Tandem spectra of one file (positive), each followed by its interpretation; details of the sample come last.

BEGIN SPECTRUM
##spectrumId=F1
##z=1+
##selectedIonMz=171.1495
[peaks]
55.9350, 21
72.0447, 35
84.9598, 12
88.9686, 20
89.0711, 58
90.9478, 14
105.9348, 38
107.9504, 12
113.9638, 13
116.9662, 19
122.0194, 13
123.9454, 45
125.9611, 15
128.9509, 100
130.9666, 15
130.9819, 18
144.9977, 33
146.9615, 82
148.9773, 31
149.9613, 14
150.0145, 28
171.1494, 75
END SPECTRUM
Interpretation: Ion formula probably C9H19N2O+. Much of the strong signal is not assigned to this ion. Retention time: 28 s.

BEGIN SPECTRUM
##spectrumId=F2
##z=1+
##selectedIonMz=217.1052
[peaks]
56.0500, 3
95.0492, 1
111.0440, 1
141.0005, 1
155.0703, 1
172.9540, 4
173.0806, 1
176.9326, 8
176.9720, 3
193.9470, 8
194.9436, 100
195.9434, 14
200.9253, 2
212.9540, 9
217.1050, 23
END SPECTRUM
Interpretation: Reads as inorganic or metal-containing ion. Confidence 0.80. Retention time: 9 s.

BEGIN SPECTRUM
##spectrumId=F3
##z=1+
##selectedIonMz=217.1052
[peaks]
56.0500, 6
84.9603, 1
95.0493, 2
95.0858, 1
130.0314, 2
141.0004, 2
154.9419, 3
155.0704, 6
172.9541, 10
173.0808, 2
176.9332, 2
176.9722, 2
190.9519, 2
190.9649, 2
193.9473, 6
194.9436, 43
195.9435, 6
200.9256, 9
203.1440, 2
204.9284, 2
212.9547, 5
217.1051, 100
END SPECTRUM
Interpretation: Reads as inorganic or metal-containing ion. Confidence 0.80. Retention time: 30 s.

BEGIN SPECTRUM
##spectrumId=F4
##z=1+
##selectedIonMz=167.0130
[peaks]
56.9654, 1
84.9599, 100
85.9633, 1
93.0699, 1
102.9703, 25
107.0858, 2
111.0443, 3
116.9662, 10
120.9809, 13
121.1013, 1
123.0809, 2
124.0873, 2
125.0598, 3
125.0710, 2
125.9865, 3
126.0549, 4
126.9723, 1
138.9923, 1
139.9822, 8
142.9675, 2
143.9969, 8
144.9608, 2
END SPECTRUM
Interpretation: Reads as inorganic or metal-containing ion. Confidence 0.80. Retention time: 7 s.

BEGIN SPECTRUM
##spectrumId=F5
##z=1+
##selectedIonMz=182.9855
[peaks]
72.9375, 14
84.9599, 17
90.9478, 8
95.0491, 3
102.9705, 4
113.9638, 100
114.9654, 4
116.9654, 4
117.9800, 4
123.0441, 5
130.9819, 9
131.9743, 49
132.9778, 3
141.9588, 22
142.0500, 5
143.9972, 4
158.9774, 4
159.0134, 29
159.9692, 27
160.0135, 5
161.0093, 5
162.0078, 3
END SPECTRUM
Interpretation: Reads as inorganic or metal-containing ion. Confidence 0.80. Retention time: 29 s.

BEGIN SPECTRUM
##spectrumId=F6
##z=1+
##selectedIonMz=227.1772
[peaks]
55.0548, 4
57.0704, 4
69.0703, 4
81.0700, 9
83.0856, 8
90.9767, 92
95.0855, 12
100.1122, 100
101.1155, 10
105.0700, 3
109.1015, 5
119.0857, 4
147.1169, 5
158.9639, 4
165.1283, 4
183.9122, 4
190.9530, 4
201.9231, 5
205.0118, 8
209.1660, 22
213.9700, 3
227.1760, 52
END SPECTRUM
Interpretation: Likely formula C12H22N2O2 ([M+H]+, ion C12H23N2O2+). This scan alone may not settle the call. Confidence 0.71. Retention time: 21 s.
Peaks: m/z 55.0548 C4H7+; m/z 57.0704 C4H9+; m/z 81.0700 C6H9+; m/z 83.0856 C6H11+; m/z 95.0855 C7H11+; m/z 100.1122 C6H14N+; m/z 109.1015 C8H13+; m/z 147.1169 C11H15+; m/z 209.1660 C12H21N2O+; m/z 227.1760 precursor

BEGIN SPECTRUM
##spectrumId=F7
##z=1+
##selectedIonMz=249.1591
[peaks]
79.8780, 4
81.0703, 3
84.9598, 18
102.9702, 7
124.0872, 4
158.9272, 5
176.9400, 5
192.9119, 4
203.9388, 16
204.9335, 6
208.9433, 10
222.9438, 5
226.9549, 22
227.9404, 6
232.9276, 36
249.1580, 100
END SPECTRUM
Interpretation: Reads as inorganic or metal-containing ion. Confidence 0.80. Retention time: 25 s.

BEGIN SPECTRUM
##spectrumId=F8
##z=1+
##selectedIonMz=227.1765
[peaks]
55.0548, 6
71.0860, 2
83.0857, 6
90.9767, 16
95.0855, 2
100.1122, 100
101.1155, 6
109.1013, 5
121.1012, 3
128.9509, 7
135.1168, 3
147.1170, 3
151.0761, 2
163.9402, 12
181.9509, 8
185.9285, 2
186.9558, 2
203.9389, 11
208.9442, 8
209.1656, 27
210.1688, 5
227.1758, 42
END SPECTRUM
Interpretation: Ion formula probably C12H23N2O2+. Confidence 0.81. Retention time: 32 s.
Peaks: m/z 55.0548 C4H7+; m/z 83.0857 C6H11+; m/z 100.1122 C6H14N+; m/z 109.1013 C8H13+; m/z 209.1656 C12H21N2O+; m/z 227.1758 precursor
Candidates for C12H22N2O2 [M+H]+, with the chance of each: 1,8-diazacyclotetradecane-2,7-dione, O=C1CCCCC(=O)NCCCCCCN1 23%; not listed 77%

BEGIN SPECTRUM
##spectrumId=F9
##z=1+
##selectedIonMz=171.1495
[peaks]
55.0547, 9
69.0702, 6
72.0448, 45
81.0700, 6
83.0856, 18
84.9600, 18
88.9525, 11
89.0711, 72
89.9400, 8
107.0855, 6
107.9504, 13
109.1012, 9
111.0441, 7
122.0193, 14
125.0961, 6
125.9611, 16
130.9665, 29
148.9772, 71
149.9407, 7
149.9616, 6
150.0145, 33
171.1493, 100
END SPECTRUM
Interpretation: [M+H]+ of C9H18N2O; a weak lead is 3-Cyclohexyl-1,1-dimethylurea, CN(C)C(=O)NC1CCCCC1 or something close to it. Retention time: 13 s.

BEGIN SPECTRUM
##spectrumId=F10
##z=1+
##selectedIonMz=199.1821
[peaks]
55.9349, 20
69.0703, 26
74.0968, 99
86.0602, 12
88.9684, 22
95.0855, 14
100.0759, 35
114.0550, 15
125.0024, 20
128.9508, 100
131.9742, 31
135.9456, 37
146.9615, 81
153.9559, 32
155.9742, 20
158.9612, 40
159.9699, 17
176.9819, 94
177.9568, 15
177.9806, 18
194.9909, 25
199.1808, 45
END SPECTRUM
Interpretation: Likely formula C11H22N2O ([M+H]+, ion C11H23N2O+). Much of the strong signal is not assigned to this ion. Retention time: 30 s.

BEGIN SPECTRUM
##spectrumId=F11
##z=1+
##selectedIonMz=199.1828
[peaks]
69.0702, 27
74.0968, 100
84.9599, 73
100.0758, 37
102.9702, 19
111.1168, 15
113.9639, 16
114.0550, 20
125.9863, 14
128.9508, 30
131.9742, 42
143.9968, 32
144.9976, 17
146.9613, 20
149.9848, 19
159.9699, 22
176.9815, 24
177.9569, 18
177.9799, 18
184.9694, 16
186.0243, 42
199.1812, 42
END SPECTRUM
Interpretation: Ion formula probably C11H23N2O+. This scan alone may not settle the call. Much of the strong signal is not assigned to this ion. Retention time: 19 s.

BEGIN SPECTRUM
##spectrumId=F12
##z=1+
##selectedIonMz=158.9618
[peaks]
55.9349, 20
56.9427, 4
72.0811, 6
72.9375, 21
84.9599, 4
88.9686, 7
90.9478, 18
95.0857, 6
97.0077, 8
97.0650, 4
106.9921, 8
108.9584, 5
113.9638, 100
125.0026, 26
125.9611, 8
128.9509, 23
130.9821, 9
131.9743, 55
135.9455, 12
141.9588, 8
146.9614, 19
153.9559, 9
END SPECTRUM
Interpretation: Reads as inorganic or metal-containing ion. Confidence 0.80. Retention time: 28 s.

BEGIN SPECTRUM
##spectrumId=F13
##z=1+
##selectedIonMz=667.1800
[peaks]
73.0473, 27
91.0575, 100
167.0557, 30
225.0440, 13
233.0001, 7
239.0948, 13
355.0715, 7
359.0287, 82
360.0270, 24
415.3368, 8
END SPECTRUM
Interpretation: Reads as siloxane background ion. Confidence 0.95. Retention time: 24 s.

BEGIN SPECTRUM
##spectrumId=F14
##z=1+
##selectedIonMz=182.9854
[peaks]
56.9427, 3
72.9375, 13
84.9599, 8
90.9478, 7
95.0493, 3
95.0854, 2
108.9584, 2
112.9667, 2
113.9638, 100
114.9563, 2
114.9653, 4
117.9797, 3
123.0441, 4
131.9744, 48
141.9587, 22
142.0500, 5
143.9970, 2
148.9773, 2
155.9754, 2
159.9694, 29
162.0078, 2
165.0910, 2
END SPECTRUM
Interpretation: Reads as inorganic or metal-containing ion. Confidence 0.80. Retention time: 5 s.

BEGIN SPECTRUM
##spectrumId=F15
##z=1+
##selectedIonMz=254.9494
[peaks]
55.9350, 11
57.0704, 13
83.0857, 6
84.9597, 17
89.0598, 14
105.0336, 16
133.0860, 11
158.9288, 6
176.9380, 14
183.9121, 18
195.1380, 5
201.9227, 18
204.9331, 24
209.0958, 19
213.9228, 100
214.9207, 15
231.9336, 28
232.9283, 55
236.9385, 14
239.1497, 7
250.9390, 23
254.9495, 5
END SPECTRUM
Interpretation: Reads as inorganic or metal-containing ion. Confidence 0.80. Retention time: 27 s.

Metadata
Acquired on: Q Exactive
Sample: run type: blank; method: Q Exactive, Vanquish, DDA, positive mode
Data set: cyclic peptide 94NPD2 - positive mode
Keywords: gnps
